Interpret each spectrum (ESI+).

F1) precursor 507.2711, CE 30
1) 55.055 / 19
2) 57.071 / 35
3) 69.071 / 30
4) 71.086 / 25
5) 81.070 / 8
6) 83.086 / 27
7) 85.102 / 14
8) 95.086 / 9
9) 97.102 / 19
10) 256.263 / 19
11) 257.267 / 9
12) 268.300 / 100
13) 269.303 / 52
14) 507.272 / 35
By mass alone: 97.102 C7H13+, 95.086 C7H11+, 85.102 C6H13+, 83.086 C6H11+, 81.070 C6H9+, 71.086 C5H11+, 69.071 C5H9+, 57.071 C4H9+, 55.055 C4H7+.

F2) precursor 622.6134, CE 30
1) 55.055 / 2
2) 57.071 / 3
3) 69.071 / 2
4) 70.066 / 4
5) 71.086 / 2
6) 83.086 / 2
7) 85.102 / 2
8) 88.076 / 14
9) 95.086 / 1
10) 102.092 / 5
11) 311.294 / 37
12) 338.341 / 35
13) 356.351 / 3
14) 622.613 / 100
Ion formula C40H80NO3+; adduct and structure open.

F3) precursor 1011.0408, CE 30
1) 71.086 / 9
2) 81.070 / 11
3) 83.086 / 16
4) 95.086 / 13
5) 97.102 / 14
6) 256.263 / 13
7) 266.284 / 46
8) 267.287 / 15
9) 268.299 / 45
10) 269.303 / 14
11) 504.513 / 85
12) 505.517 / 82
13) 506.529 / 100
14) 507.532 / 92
By mass alone: 97.102 C7H13+, 95.086 C7H11+, 83.086 C6H11+, 81.070 C6H9+, 71.086 C5H11+.

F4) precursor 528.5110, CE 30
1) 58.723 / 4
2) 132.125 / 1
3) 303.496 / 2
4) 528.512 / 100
Ion formula C34H67NNaO+; adduct and structure open. This ion alone may not settle the call.

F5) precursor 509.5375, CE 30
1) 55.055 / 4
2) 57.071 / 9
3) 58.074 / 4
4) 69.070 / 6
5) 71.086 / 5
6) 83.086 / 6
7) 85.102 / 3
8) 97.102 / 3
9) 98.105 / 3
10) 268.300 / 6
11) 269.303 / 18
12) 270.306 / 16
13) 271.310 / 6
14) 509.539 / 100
By mass alone: 97.102 C7H13+, 85.102 C6H13+, 83.086 C6H11+, 71.086 C5H11+, 69.070 C5H9+, 57.071 C4H9+, 55.055 C4H7+.

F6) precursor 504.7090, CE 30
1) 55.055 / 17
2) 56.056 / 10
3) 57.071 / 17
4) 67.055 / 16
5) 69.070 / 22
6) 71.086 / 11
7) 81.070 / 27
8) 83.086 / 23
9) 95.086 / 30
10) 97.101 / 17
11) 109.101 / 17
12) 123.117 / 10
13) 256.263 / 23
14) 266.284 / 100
By mass alone: 123.117 C9H15+, 109.101 C8H13+, 97.101 C7H13+, 95.086 C7H11+, 83.086 C6H11+, 81.070 C6H9+, 71.086 C5H11+, 69.070 C5H9+, 67.055 C5H7+, 57.071 C4H9+, 55.055 C4H7+.

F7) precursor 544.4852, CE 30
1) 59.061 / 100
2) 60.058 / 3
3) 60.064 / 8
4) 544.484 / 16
Ion formula C34H67KNO+; adduct and structure open. This ion alone may not settle the call. Some main peaks are unassigned, so the spectrum may be mixed.

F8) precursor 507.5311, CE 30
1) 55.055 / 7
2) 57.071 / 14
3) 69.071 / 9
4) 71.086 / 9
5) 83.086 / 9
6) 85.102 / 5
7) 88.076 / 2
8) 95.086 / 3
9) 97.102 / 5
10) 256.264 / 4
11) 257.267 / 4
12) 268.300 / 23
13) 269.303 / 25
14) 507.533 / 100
Ion formula probably C34H68NO+. The selected precursor is its M+1 isotope peak. Confidence 0.82.

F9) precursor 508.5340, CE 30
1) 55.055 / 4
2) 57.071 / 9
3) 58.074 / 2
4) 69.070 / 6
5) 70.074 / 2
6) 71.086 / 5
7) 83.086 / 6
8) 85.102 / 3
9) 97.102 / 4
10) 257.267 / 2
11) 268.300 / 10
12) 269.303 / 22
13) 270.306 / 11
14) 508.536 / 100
By mass alone: 97.102 C7H13+, 85.102 C6H13+, 83.086 C6H11+, 71.086 C5H11+, 69.070 C5H9+, 57.071 C4H9+, 55.055 C4H7+.

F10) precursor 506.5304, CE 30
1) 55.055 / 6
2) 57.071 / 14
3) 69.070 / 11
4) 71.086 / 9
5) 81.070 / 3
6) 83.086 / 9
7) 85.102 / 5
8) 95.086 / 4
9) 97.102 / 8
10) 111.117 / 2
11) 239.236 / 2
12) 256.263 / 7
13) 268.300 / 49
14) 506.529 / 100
Ion formula C34H68NO+; adduct and structure open. Confidence 0.99.
Peaks: 55.055: C4H7+; 57.071: C4H9+; 69.070: C5H9+; 71.086: C5H11+; 81.070: C6H9+; 83.086: C6H11+; 85.102: C6H13+; 95.086: C7H11+; 97.102: C7H13+; 111.117: C8H15+; 506.529: precursor

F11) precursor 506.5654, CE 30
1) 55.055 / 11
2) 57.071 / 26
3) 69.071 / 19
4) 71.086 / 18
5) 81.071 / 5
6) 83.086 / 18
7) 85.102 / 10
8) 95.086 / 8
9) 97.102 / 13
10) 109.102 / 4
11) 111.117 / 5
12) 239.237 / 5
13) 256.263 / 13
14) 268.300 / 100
By mass alone: 97.102 C7H13+, 95.086 C7H11+, 85.102 C6H13+, 83.086 C6H11+, 81.071 C6H9+, 71.086 C5H11+, 69.071 C5H9+, 57.071 C4H9+, 55.055 C4H7+.

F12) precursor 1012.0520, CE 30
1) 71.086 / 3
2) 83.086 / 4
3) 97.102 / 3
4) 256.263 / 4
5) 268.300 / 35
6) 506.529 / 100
Ion formula C68H135N2O2+; adduct and structure open.

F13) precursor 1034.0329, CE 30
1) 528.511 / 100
Ion formula C68H134N2NaO2+; adduct and structure open. This ion alone may not settle the call. Some main peaks are unassigned, so the spectrum may be mixed.

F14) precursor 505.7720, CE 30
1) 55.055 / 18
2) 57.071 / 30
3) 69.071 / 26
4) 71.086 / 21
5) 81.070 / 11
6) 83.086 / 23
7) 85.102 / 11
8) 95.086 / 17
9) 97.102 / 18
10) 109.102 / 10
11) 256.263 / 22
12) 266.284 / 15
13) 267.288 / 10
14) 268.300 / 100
By mass alone: 109.102 C8H13+, 97.102 C7H13+, 95.086 C7H11+, 85.102 C6H13+, 83.086 C6H11+, 81.070 C6H9+, 71.086 C5H11+, 69.071 C5H9+, 57.071 C4H9+, 55.055 C4H7+.

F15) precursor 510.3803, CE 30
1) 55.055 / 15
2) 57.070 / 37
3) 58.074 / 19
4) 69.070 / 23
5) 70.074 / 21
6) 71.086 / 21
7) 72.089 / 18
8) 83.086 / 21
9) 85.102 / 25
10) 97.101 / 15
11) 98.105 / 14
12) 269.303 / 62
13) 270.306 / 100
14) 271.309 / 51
By mass alone: 97.101 C7H13+, 85.102 C6H13+, 83.086 C6H11+, 71.086 C5H11+, 69.070 C5H9+, 57.070 C4H9+, 55.055 C4H7+.
